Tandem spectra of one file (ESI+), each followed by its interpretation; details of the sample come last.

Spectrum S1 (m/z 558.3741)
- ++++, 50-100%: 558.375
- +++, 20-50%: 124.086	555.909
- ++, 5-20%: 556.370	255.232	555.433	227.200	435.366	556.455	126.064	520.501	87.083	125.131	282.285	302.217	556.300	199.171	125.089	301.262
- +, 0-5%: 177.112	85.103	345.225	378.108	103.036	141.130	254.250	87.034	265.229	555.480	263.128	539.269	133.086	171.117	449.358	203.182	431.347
Fragments with one fitting formula: 171.117 C13H15+, 133.086 C6H13O3+, 124.086 C6H10N3+. No formula scored well. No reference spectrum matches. Eluted at 9.2 min.

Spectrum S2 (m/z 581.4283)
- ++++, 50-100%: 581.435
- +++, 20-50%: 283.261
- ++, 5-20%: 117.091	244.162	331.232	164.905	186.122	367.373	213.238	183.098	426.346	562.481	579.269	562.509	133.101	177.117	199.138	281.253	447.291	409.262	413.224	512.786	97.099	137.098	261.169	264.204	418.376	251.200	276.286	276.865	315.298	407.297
Fragments with one fitting formula: 133.101 C10H13+, 117.091 C6H13O2+. No formula scored well. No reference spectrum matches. Eluted at 9.2 min.

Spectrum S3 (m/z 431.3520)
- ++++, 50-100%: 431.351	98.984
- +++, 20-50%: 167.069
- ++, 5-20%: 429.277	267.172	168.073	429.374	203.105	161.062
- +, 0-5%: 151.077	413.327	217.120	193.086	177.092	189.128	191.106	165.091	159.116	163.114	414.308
Best ion formula, uncertain: C28H47O3+. This scan alone may not settle the call. Eluted at 9.2 min.

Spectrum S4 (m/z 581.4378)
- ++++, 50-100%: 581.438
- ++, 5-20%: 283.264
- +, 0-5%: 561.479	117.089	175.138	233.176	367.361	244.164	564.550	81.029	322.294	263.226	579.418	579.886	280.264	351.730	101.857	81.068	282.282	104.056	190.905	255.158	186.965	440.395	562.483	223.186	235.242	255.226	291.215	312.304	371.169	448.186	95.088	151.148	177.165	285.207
Best ion formula, uncertain: C32H62NaO7+. This scan alone may not settle the call. Eluted at 9.2 min.

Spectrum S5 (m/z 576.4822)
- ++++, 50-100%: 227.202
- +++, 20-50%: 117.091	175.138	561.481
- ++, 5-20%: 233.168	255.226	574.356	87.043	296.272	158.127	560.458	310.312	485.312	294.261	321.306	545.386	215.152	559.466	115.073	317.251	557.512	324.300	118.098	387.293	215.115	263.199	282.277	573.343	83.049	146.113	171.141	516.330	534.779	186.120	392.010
Best ion formula, uncertain: C32H66NO7+. Eluted at 9.3 min.

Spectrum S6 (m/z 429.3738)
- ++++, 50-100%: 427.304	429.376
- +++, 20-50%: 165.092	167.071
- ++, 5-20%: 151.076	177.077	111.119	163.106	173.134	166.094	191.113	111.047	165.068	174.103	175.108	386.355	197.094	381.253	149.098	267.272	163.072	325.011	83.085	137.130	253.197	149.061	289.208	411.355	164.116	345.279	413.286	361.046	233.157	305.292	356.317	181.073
Fragments with one fitting formula: 167.071 C9H11O3+, 151.076 C9H11O2+, 83.085 C6H11+. No formula scored well. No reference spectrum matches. Eluted at 9.3 min.

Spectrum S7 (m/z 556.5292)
- ++++, 50-100%: 556.532 [C34H70NO4+ precursor]	538.521 [C34H68NO3+]
- +++, 20-50%: 124.086	554.428	270.279 [C17H36NO+]
- ++, 5-20%: 539.529	87.044 [C4H7O2+]	252.270	520.516	253.273	264.269 [C18H34N+]	109.103	521.508	227.203	268.262 [C17H34NO+]	240.266
- +, 0-5%: 133.085	142.174	255.229	203.126	233.178	266.264	269.268	457.708	535.512	271.279	330.332	435.357	502.503	99.082	125.089	168.884	123.115	199.151	228.200	97.099
C34H70NO4+; most likely C34H69NO4 as [M+H]+. No structure assigned. Likely class: Sphingolipids. This scan alone may not settle the call. Estimated probability 0.90. Eluted at 9.3 min.

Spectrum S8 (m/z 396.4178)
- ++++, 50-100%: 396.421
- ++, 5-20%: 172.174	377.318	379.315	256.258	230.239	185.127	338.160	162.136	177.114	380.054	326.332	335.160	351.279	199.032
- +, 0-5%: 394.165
Best ion formula, uncertain: C26H54NO+. This scan alone may not settle the call. Eluted at 9.4 min.

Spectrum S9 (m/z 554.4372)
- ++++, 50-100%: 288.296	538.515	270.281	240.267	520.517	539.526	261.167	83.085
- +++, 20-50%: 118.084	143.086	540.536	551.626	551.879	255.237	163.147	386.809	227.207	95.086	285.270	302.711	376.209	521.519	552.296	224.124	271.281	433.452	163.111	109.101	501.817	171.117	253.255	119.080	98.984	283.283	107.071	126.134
Best ion formula, uncertain: C30H61NNaO6+. Another ion of the same compound would help confirm this. Eluted at 9.4 min.

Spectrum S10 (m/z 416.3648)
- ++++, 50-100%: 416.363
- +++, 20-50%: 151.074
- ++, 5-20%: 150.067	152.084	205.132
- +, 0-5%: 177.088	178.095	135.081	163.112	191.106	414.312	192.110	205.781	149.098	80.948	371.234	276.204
Fragments with one fitting formula: 135.081 C9H11O+. Ranked ion formulas (unconfirmed): C24H51NO2P+ (48% of fragment height). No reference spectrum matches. Eluted at 9.5 min.

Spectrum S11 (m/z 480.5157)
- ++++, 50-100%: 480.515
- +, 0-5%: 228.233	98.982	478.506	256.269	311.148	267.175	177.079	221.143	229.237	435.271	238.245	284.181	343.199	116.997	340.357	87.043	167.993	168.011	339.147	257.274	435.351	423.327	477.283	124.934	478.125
Best ion formula, uncertain: C32H66NO+. This scan alone may not settle the call. Eluted at 9.5 min.

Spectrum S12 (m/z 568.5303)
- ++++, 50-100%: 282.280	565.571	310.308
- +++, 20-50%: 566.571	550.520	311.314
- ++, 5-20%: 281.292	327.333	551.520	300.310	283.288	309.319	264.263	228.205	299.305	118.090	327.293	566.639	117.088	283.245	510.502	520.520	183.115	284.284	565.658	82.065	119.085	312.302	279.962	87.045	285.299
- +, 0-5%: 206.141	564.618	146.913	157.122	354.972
C35H70NO4+; most likely C35H69NO4 as [M+H]+. No structure assigned. Some main peaks are unassigned, so the spectrum may be mixed. Eluted at 9.5 min.

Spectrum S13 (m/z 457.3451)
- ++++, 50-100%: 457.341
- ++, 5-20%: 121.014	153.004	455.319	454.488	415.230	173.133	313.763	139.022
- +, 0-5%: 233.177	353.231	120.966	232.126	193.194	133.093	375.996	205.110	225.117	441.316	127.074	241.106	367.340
Best ion formula, uncertain: C28H45N2O3+. This scan alone may not settle the call. Eluted at 9.5 min.

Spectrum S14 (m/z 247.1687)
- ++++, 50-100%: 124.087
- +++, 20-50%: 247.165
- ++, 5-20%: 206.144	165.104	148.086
Best ion formula, uncertain: C16H23O2+. This scan alone may not settle the call. Some main peaks are unassigned, so the spectrum may be mixed. Eluted at 9.5 min.

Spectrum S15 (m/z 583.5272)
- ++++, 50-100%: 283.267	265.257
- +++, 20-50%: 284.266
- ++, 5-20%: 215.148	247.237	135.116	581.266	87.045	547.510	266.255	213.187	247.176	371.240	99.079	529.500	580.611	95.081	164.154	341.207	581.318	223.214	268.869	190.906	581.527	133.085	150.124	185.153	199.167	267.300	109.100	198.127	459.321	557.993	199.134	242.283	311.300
The ion is C36H71O5+. This scan alone may not settle the call. Some main peaks are unassigned, so the spectrum may be mixed. Eluted at 9.6 min.

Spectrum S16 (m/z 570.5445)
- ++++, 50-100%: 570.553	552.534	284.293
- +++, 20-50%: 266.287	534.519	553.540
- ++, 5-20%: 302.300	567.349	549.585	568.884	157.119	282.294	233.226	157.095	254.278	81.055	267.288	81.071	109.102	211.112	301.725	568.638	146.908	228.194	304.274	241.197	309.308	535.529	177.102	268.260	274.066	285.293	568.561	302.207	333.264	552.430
Losses from the precursor: H2O to 552.534. Fragments with one fitting formula: 109.102 C8H13+. No formula scored well. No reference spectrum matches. Eluted at 9.6 min.

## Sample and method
Sample origin: Homo sapiens
Acquired on: maXis
Preparation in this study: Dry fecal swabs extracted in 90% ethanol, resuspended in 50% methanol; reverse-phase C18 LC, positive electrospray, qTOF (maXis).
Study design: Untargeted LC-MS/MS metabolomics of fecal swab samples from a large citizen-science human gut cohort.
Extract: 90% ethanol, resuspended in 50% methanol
Material: feces
Clinical group: unhealthy (not otherwise specified)
Project: AmericanGut3K dataset
Tags: Fecal
